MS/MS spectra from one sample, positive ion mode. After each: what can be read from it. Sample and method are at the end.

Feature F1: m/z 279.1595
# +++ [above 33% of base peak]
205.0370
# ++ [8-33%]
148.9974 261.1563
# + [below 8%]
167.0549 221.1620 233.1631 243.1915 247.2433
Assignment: Ion formula C16H23O4+; adduct and structure open. This scan alone may not settle the call. Some main peaks are unassigned, so the spectrum may be mixed. tR 413 s.

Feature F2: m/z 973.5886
# +++ [above 33% of base peak]
375.1730 [C21H28O4P+] 431.2356 [C25H36O4P+]
# ++ [8-33%]
319.1098 [C17H20O4P+]
# + [below 8%]
263.0469 487.2991
Assignment: Best ion formula, uncertain: C58H87O8P2+. (p = 0.83). tR 354 s.
Ranked candidates for C29H43O4P [2M+H]+: CC(C)(C)c1cc2c(c(C(C)(C)C)c1)OP(=O)(O)Oc1c(cc(C(C)(C)C)cc1C(C)(C)C)C2 0.30 | something else 0.70

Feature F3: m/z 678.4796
# +++ [above 33% of base peak]
133.0863 [C6H13O3+] 247.2062 [C17H27O+] 291.2327 [C19H31O2+]
# ++ [8-33%]
121.0650 [C8H9O+] 147.0808 [C10H11O+] 149.0965 [C10H13O+] 165.0915 [C10H13O2+] 177.1125 [C8H17O4+] 209.1176 [C12H17O3+]
# + [below 8%]
273.2222 [C19H29O+]
Assignment: [M+NH4]+ of C35H64O11; a weak lead is CCCCCCCCCc1ccc(OCCOCCOCCOCCOCCOCCOCCOCCOCCOCCO)cc1 or something close to it. Class: Phenol ethers. (p = 0.53). tR 389 s.
Ranked candidates for C35H64O11 [M+NH4]+: CCCCCCCCCc1ccc(OCCOCCOCCOCCOCCOCCOCCOCCOCCOCCO)cc1 0.34 | CC(C)CC(C)CC(C)c1ccc(OCCOCCOCCOCCOCCOCCOCCOCCOCCOCCO)cc1 0.06 | CCC(C)CCC(CC)c1ccc(OCCOCCOCCOCCOCCOCCOCCOCCOCCOCCO)cc1 0.06 | CCCCCCC(C)(C)c1ccc(OCCOCCOCCOCCOCCOCCOCCOCCOCCOCCO)cc1 0.04 | CC(C)CCCCCCc1ccc(OCCOCCOCCOCCOCCOCCOCCOCCOCCOCCO)cc1 0.03 | something else 0.47

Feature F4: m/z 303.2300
# +++ [above 33% of base peak]
303.2321 [precursor]
# ++ [8-33%]
285.2221 [C20H29O+ loss of H2O]
# + [below 8%]
195.1750 [C13H23O+ loss of C7H8O] 215.1799 [C16H23+ loss of C4H8O2] 243.2113 [C18H27+ loss of C2H4O2] 245.1903 [C17H25O+ loss of C3H6O] 247.1698 [C16H23O2+ loss of C4H8] 257.2271 [C19H29+ loss of CH2O2] 267.2115 [C20H27+ loss of 2 H2O] 275.2372 [C19H31O+ loss of CO]
Assignment: Best ion formula, uncertain: C20H31O2+. (p = 0.80). tR 415 s.

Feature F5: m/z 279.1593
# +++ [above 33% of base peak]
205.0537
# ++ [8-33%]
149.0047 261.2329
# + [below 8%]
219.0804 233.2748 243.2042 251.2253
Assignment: Ion formula C16H23O4+; adduct and structure open. This scan alone may not settle the call. Some main peaks are unassigned, so the spectrum may be mixed. tR 363 s.

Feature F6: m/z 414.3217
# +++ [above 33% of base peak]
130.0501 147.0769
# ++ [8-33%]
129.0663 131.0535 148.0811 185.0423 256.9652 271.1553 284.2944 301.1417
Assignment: [M+H]+ of C23H43NO5; a weak lead is Glu-C18:0, CCCCCCCCCCCCCCCCCC(=O)NC(CCC(=O)O)C(=O)O or something close to it. tR 419 s.

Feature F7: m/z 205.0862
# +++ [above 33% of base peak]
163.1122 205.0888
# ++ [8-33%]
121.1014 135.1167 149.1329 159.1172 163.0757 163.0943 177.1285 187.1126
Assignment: Best ion formula, uncertain: C12H13O3+. This scan alone may not settle the call. tR 424 s.

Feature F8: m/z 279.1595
# +++ [above 33% of base peak]
149.0237 [C8H5O3+ loss of C8H18O]
# + [below 8%]
95.0859 95.9299 109.1015 137.0953 219.1007 249.9232 261.2204
Assignment: [M+H]+ of C16H22O4; a weak lead is Dibutyl phthalate, CCCCOC(=O)c1ccccc1C(=O)OCCCC or something close to it. Class: Benzene and substituted derivatives. (p = 0.52). tR 391 s.
Ranked candidates for C16H22O4 [M+H]+: Dibutyl phthalate, CCCCOC(=O)c1ccccc1C(=O)OCCCC 0.52 | Diisobutyl phthalate, CC(C)COC(=O)c1ccccc1C(=O)OCC(C)C 0.07 | MEHP, CCCCC(CC)COC(=O)c1ccccc1C(=O)O 0.05 | something else 0.36

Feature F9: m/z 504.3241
# +++ [above 33% of base peak]
375.1727 [C21H28O4P+ loss of C8H19N] 431.2352 [C25H36O4P+ loss of C4H11N]
# ++ [8-33%]
487.2981 [C29H44O4P+ loss of NH3]
# + [below 8%]
121.0294 319.1114 413.1432
Assignment: Best ion formula, uncertain: C29H47NO4P+. (p = 0.59). tR 370 s.
Ranked candidates for C29H43O4P [M+NH4]+: CC(C)(C)c1cc2c(c(C(C)(C)C)c1)OP(=O)(O)Oc1c(cc(C(C)(C)C)cc1C(C)(C)C)C2 0.47 | something else 0.53

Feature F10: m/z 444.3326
# +++ [above 33% of base peak]
121.0650 [C8H9O+] 133.0863 165.0914 [C10H13O2+] 315.1811 [C16H27O6+ from *c1ccc(OCCOCCOCCOCCOCCO)cc1]
# ++ [8-33%]
177.1124 209.1177 [C12H17O3+] 233.1905 [C16H25O+ from *CCOc1ccc(C(C)(C)CC(C)(C)C)cc1] 277.2168 427.3061 [C24H43O6+ loss of NH3]
# + [below 8%]
227.1283 [C12H19O4+]
Assignment: Likely CC(C)(C)CC(C)(C)c1ccc(OCCOCCOCCOCCOCCO)cc1 (C24H42O6, [M+NH4]+). (p = 0.71). tR 371 s.
Ranked candidates for C24H42O6 [M+NH4]+: CC(C)(C)CC(C)(C)c1ccc(OCCOCCOCCOCCOCCO)cc1 0.71 | CCCCCC(C)(C)c1ccc(OCCOCCOCCOCCOCCO)cc1 0.04 | something else 0.25

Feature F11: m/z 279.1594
# +++ [above 33% of base peak]
149.0238 [C8H5O3+ loss of C8H18O]
# + [below 8%]
95.0857 109.1015 121.1012 123.0807 123.1173 137.0956 261.1850 261.2211 279.1584 [precursor]
Assignment: [M+H]+ of C16H22O4; a weak lead is Dibutyl phthalate, CCCCOC(=O)c1ccccc1C(=O)OCCCC or something close to it. (p = 0.51). tR 380 s.
Ranked candidates for C16H22O4 [M+H]+: Dibutyl phthalate, CCCCOC(=O)c1ccccc1C(=O)OCCCC 0.51 | Diisobutyl phthalate, CC(C)COC(=O)c1ccccc1C(=O)OCC(C)C 0.07 | MEHP, CCCCC(CC)COC(=O)c1ccccc1C(=O)O 0.05 | something else 0.37

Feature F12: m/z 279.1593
# +++ [above 33% of base peak]
149.0238 [C8H5O3+ loss of C8H18O]
# + [below 8%]
95.0852 109.1012 123.0800 123.1172 137.0968 137.1330 151.1134 243.1420 261.2207
Assignment: [M+H]+ of C16H22O4; a weak lead is Dibutyl phthalate, CCCCOC(=O)c1ccccc1C(=O)OCCCC or something close to it. (p = 0.51). tR 372 s.
Ranked candidates for C16H22O4 [M+H]+: Dibutyl phthalate, CCCCOC(=O)c1ccccc1C(=O)OCCCC 0.51 | Diisobutyl phthalate, CC(C)COC(=O)c1ccccc1C(=O)OCC(C)C 0.07 | MEHP, CCCCC(CC)COC(=O)c1ccccc1C(=O)O 0.05 | something else 0.37

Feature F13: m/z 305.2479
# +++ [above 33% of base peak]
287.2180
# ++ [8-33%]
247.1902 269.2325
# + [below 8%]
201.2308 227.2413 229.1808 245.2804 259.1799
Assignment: Ion formula C20H33O2+; adduct and structure open. This scan alone may not settle the call. Some main peaks are unassigned, so the spectrum may be mixed. tR 423 s.

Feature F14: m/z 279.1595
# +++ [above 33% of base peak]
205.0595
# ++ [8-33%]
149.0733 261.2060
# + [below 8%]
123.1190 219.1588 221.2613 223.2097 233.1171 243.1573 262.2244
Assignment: Best ion formula, uncertain: C16H23O4+. This scan alone may not settle the call. Some main peaks are unassigned, so the spectrum may be mixed. tR 392 s.

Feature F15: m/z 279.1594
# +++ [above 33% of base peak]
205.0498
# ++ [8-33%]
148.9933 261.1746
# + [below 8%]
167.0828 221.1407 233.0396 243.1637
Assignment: Ion formula C16H23O4+; adduct and structure open. This scan alone may not settle the call. Some main peaks are unassigned, so the spectrum may be mixed. tR 423 s.

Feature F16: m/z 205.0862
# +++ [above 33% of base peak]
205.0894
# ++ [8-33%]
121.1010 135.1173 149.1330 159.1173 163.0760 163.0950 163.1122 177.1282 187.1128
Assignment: Best ion formula, uncertain: C12H13O3+. This scan alone may not settle the call. tR 414 s.

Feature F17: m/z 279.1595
# +++ [above 33% of base peak]
149.0238 [C8H5O3+ loss of C8H18O]
# ++ [8-33%]
279.1564 [precursor]
# + [below 8%]
95.8866 109.1014 121.1020 123.0807 123.1167 125.1361 163.9079 247.2075
Assignment: [M+H]+ of C16H22O4; a weak lead is Dibutyl phthalate, CCCCOC(=O)c1ccccc1C(=O)OCCCC or something close to it. Class: Benzene and substituted derivatives. (p = 0.51). tR 413 s.
Ranked candidates for C16H22O4 [M+H]+: Dibutyl phthalate, CCCCOC(=O)c1ccccc1C(=O)OCCCC 0.51 | Diisobutyl phthalate, CC(C)COC(=O)c1ccccc1C(=O)OCC(C)C 0.07 | MEHP, CCCCC(CC)COC(=O)c1ccccc1C(=O)O 0.05 | something else 0.37

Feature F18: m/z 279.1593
# +++ [above 33% of base peak]
149.0236 [C8H5O3+ loss of C8H18O]
# + [below 8%]
97.1009 109.1010 121.1007 123.0817 137.0958 142.9176 248.0525 261.2228 279.1554
Assignment: [M+H]+ of C16H22O4; a weak lead is Dibutyl phthalate, CCCCOC(=O)c1ccccc1C(=O)OCCCC or something close to it. (p = 0.51). tR 402 s.
Ranked candidates for C16H22O4 [M+H]+: Dibutyl phthalate, CCCCOC(=O)c1ccccc1C(=O)OCCCC 0.51 | Diisobutyl phthalate, CC(C)COC(=O)c1ccccc1C(=O)OCC(C)C 0.07 | MEHP, CCCCC(CC)COC(=O)c1ccccc1C(=O)O 0.05 | something else 0.37

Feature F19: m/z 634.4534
# +++ [above 33% of base peak]
133.0863 [C6H13O3+] 247.2062 [C17H27O+] 291.2328 [C19H31O2+]
# ++ [8-33%]
121.0650 [C8H9O+] 147.0808 [C10H11O+] 165.0915 [C10H13O2+] 177.1126 [C8H17O4+] 209.1176 [C12H17O3+]
# + [below 8%]
149.0966 [C10H13O+] 273.2222 [C19H29O+]
Assignment: Tentatively Nonoxynol-9, CCCCCCCCCc1ccc(OCCOCCOCCOCCOCCOCCOCCOCCOCCO)cc1 (C33H60O10, [M+NH4]+). (p = 0.52). tR 392 s.
Ranked candidates for C33H60O10 [M+NH4]+: Nonoxynol-9, CCCCCCCCCc1ccc(OCCOCCOCCOCCOCCOCCOCCOCCOCCO)cc1 0.52 | CCC(C)CCC(CC)c1ccc(OCCOCCOCCOCCOCCOCCOCCOCCOCCO)cc1 0.07 | CCC(C)CC(C)(CC)c1ccc(OCCOCCOCCOCCOCCOCCOCCOCCOCCO)cc1 0.06 | CCCCCCC(C)(C)c1ccc(OCCOCCOCCOCCOCCOCCOCCOCCOCCO)cc1 0.05 | something else 0.30

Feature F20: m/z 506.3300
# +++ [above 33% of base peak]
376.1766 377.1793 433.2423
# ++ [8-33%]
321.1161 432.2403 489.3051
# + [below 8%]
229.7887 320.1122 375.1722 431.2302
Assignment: Best ion formula, uncertain: C29H47NO4P+. What was isolated is the M+2 isotope of that ion. tR 360 s.

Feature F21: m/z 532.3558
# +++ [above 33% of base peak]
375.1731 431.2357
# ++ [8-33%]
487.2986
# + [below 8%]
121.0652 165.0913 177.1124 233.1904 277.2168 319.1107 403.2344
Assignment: Mass differences fit C2H7N to 487.2986. Tentative formulas, best first: C31H51NO4P+ 0.34. tR 361 s.

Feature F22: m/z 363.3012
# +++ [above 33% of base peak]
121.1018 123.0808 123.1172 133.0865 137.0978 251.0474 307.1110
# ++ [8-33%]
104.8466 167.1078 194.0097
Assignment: Best ion formula, uncertain: C22H39N2O2+. This scan alone may not settle the call. tR 406 s.

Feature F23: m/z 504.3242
# +++ [above 33% of base peak]
375.1729 [C21H28O4P+ loss of C8H19N] 431.2353 [C25H36O4P+ loss of C4H11N]
# ++ [8-33%]
487.2984 [C29H44O4P+ loss of NH3]
# + [below 8%]
319.1096 [C17H20O4P+ loss of C12H27N]
Assignment: Best ion formula, uncertain: C29H47NO4P+. (p = 0.59). tR 357 s.
Ranked candidates for C29H43O4P [M+NH4]+: CC(C)(C)c1cc2c(c(C(C)(C)C)c1)OP(=O)(O)Oc1c(cc(C(C)(C)C)cc1C(C)(C)C)C2 0.47 | something else 0.53

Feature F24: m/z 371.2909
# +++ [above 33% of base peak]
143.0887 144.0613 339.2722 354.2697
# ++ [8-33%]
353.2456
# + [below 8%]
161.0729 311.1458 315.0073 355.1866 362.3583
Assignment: Ion formula C20H39N2O4+; adduct and structure open. This scan alone may not settle the call. Some main peaks are unassigned, so the spectrum may be mixed. tR 412 s.

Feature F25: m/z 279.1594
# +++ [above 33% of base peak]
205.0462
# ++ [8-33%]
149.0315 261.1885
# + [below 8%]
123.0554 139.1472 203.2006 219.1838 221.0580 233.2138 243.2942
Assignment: Ion formula C16H23O4+; adduct and structure open. This scan alone may not settle the call. Some main peaks are unassigned, so the spectrum may be mixed. tR 381 s.

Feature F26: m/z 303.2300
# +++ [above 33% of base peak]
285.2200 [C18H30NaO+ loss of H2O]
# ++ [8-33%]
195.1708 243.2021 257.2419 267.2492 275.2635
# + [below 8%]
215.2458 233.1978 245.1840 247.2154
Assignment: Tentatively the lipid FA 18:2 (C18H32O2, [M+Na]+). (p = 0.58). tR 416 s.

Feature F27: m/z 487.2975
# +++ [above 33% of base peak]
375.1730 [C21H28O4P+ loss of C8H16]
# ++ [8-33%]
319.1101 [C17H20O4P+ loss of C12H24] 431.2354 [C25H36O4P+ loss of C4H8]
Assignment: Tentatively CC(C)(C)c1cc2c(c(C(C)(C)C)c1)OP(=O)(O)Oc1c(cc(C(C)(C)C)cc1C(C)(C)C)C2 (C29H43O4P, [M+H]+). Class: Organic phosphoric acids and derivatives. (p = 0.53). tR 365 s.
Ranked candidates for C29H43O4P [M+H]+: CC(C)(C)c1cc2c(c(C(C)(C)C)c1)OP(=O)(O)Oc1c(cc(C(C)(C)C)cc1C(C)(C)C)C2 0.53 | CC(C)(C)c1ccc2c(C(C)(C)C)c1Cc1c(C(C)(C)C)ccc(c1C(C)(C)C)OP(=O)(O)O2 0.04 | COP1(=O)Oc2c(cc(C(C)(C)C)cc2C(C)(C)C)-c2cc(C(C)(C)C)cc(C(C)(C)C)c2O1 0.04 | CC(C)(C)c1cc2c(c(C(C)(C)C)c1)Cc1c(cc(C(C)(C)C)cc1C(C)(C)C)OP(=O)(O)O2 0.04 | something else 0.35

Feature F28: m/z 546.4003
# +++ [above 33% of base peak]
121.0650 [C8H9O+] 133.0863 165.0914 [C10H13O2+] 247.2062 [C17H27O+] 291.2326 [C19H31O2+]
# ++ [8-33%]
147.0808 [C10H11O+] 177.1125 209.1177 [C12H17O3+] 403.2340 [C20H35O8+ loss of C9H21N] 442.3167 [C24H44NO6+ loss of C5H12O2]
Assignment: [M+NH4]+ of C29H52O8; a weak lead is CCCCCCCCCc1ccc(OCCOCCOCCOCCOCCOCCOCCO)cc1 or something close to it. (p = 0.51). tR 404 s.
Ranked candidates for C29H52O8 [M+NH4]+: CCCCCCCCCc1ccc(OCCOCCOCCOCCOCCOCCOCCO)cc1 0.21 | CCCCCCC(C)(C)c1ccc(OCCOCCOCCOCCOCCOCCOCCO)cc1 0.17 | something else 0.62

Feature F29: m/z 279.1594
# +++ [above 33% of base peak]
149.0237 [C8H5O3+ loss of C8H18O]
# ++ [8-33%]
279.1554
# + [below 8%]
90.0340 95.0855 109.1015 135.8944 183.1750 216.8223 261.2221 267.7854
Assignment: [M+H]+ of C16H22O4; a weak lead is Dibutyl phthalate, CCCCOC(=O)c1ccccc1C(=O)OCCCC or something close to it. Class: Benzene and substituted derivatives. (p = 0.51). tR 423 s.
Ranked candidates for C16H22O4 [M+H]+: Dibutyl phthalate, CCCCOC(=O)c1ccccc1C(=O)OCCCC 0.51 | Diisobutyl phthalate, CC(C)COC(=O)c1ccccc1C(=O)OCC(C)C 0.07 | MEHP, CCCCC(CC)COC(=O)c1ccccc1C(=O)O 0.05 | something else 0.37

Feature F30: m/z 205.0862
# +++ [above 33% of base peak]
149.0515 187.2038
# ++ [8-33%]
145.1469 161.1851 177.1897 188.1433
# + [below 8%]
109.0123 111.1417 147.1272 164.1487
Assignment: Best ion formula, uncertain: C12H13O3+. This scan alone may not settle the call. Some main peaks are unassigned, so the spectrum may be mixed. tR 415 s.

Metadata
MS platform: LTQ Velos ETD
Sample metadata: run type: pooled QC; method: lipidomics LC-MS/MS positive mode
Title: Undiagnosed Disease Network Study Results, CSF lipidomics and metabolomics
